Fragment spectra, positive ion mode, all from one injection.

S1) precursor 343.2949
240.2303 100 C15H30NO+ loss of C4H9NO2
241.2362 25
343.2911 15
183.1714 10
341.2055 8
258.0523 7
168.9782 6
242.2339 6
267.1794 6
135.0021 6
Annotation?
Ion formula probably C19H39N2O3+. Class: Carboxylic acids and derivatives. RT = 3.2 min

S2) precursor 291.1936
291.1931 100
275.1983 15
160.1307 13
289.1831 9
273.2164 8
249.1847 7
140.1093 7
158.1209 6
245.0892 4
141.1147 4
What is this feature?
Ion formula probably C18H27O3+. This scan alone may not settle the call. RT = 4.8 min

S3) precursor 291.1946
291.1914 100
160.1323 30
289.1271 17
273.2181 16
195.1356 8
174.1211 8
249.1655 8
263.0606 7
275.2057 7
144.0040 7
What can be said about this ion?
Ion formula probably C16H28NaO3+. Another ion of the same compound would help confirm this. RT = 5.2 min

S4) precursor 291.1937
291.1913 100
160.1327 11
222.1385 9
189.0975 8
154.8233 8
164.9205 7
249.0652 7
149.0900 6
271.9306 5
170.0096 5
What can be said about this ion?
Ion formula probably C16H28NaO3+. Another ion of the same compound would help confirm this. RT = 5.3 min

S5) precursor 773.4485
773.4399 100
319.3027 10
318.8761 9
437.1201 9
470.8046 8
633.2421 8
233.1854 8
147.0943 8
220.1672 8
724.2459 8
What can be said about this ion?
Ion formula probably C41H66NaO12+. This scan alone may not settle the call. RT = 5.4 min

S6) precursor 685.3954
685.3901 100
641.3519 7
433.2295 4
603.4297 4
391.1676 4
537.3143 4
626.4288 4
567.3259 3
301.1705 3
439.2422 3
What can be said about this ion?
Ion formula probably C34H62KO11+. Another ion of the same compound would help confirm this. RT = 5.4 min

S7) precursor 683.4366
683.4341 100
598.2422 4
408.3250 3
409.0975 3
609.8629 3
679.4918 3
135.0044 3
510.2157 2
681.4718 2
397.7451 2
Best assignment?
Ion formula probably C35H64NaO11+. Another ion of the same compound would help confirm this. RT = 6.2 min

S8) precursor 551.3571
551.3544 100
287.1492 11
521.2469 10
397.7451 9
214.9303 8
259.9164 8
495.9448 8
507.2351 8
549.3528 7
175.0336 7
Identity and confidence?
Ion formula probably C29H52NaO8+. Another ion of the same compound would help confirm this. RT = 6.2 min

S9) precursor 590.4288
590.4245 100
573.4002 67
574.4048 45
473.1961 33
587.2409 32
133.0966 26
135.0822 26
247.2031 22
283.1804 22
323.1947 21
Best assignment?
Ion formula probably C31H60NO9+. This scan alone may not settle the call. Much of the strong signal is not assigned to this ion. RT = 6.3 min

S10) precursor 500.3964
500.3950 100 C28H54NO6+ precursor
236.1481 63 C10H22NO5+
237.1477 9 C14H21O3+
456.2069 8
485.3499 7
396.3137 7 C23H42NO4+ loss of C5H12O2
359.2018 7
232.8421 7
279.7844 7
239.8455 6
Annotation?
Ion formula probably C28H54NO6+. RT = 6.3 min

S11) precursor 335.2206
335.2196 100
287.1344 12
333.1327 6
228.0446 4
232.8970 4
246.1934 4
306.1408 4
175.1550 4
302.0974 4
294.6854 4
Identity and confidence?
Ion formula probably C18H32NaO4+. Another ion of the same compound would help confirm this. RT = 7.0 min

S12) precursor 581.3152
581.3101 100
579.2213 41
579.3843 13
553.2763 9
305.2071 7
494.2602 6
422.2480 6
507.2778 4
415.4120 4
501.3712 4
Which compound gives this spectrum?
Ion formula probably C35H41N4O4+. This scan alone may not settle the call. RT = 7.3 min

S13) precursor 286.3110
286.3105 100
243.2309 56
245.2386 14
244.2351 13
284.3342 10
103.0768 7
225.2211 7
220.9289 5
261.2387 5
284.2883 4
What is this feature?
Ion formula probably C18H40NO+. This scan alone may not settle the call. RT = 8.2 min

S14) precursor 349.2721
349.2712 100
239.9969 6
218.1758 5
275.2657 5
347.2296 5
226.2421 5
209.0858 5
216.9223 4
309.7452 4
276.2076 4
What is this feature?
Ion formula probably C22H37O3+. This scan alone may not settle the call. RT = 8.3 min

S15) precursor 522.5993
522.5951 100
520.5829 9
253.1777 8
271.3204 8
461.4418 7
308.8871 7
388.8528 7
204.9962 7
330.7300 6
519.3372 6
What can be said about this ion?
Ion formula probably C36H76N+. This scan alone may not settle the call. RT = 9.4 min

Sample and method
Organism or sample type: Cyanobacteria
Mass spectrometer: maXis
Preparation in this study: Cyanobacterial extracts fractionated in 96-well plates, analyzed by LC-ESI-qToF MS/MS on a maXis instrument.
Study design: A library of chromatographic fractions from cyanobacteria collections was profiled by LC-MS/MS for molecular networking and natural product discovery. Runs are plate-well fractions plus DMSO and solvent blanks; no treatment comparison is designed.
Run details: method: LC-ESI-qToF MS/MS, maXis
Study: Cyanobacteria
